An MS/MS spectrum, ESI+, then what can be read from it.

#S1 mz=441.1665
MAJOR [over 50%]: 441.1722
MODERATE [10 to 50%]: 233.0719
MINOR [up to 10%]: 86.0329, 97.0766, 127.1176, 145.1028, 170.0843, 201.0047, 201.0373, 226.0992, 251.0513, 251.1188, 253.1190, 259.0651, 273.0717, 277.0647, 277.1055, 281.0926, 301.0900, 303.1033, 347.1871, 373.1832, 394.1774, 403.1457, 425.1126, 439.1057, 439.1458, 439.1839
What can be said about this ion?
Small ions: 97.0766 C5H9N2+. Ranked ion formulas (unconfirmed): C19H26N6NaO3S+, score 0.35. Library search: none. Elutes at 2.3 min.

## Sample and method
Source given for the study: environmental samples
Instrument: maXis
Setting: semi-arid steppe facility
Method: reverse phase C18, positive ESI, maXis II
Treatment: cadaver decomposition
Material: soil swab near human cadaver
Data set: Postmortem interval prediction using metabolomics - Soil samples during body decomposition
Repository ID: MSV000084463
